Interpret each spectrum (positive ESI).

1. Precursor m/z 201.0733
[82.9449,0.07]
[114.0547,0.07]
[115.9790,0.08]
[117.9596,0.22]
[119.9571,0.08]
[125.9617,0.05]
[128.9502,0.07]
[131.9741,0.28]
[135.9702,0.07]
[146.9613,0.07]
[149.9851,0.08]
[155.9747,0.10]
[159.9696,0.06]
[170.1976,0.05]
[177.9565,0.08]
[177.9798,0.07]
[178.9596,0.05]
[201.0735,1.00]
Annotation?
Reads as inorganic or metal-containing ion. A better scan would help confirm this. Confidence 0.78. Retention time: 4.9 min.

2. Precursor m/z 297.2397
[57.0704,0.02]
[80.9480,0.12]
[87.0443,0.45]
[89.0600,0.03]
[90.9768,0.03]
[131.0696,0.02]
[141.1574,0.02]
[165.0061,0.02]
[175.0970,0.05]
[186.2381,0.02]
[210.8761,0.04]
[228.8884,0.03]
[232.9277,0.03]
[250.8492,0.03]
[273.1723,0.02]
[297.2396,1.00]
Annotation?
Likely 2-(2-dodecoxyethoxy)ethanol, CCCCCCCCCCCCOCCOCCO or a close isomer (C16H34O3, [M+Na]+). Likely class: Organooxygen compounds. This ion alone may not settle the call. Confidence 0.73. Retention time: 5.0 min.
Fragment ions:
  297.2396: C16H34NaO3+ (precursor)
  87.0443: C4H7O2+

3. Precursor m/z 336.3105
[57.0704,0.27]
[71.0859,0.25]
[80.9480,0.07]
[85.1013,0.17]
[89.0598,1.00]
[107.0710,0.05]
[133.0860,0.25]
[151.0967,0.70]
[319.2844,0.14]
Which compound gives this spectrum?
Likely Triethylene Glycol Monododecyl Ether, CCCCCCCCCCCCOCCOCCOCCO or a close isomer (C18H38O4, [M+NH4]+). Likely class: Organooxygen compounds. Confidence 0.70. Retention time: 5.0 min.
Fragment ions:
  319.2844: C18H39O4+ (loss of NH3)
  151.0967: C6H15O4+
  107.0710: C4H11O3+
  85.1013: C6H13+
  71.0859: C5H11+
  57.0704: C4H9+
Possible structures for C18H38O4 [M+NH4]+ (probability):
  Triethylene Glycol Monododecyl Ether, CCCCCCCCCCCCOCCOCCOCCO (0.70)
  2-[2-[2-(10-methylundecoxy)ethoxy]ethoxy]ethanol, CC(C)CCCCCCCCCOCCOCCOCCO (0.06)
  2-[2-[2-(3-methylundecoxy)ethoxy]ethoxy]ethanol, CCCCCCCCC(C)CCOCCOCCOCCO (0.05)
  2-[2-[2-(9-methylundecoxy)ethoxy]ethoxy]ethanol, CCC(C)CCCCCCCCOCCOCCOCCO (0.04)
  2-[2-[2-(5-methylundecoxy)ethoxy]ethoxy]ethanol, CCCCCCC(C)CCCCOCCOCCOCCO (0.03)
  not listed (0.12)

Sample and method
Mass spectrometer: Q Exactive
Run type: blank
Method: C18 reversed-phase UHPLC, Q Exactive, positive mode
Project: EMP 500 Metabolomics
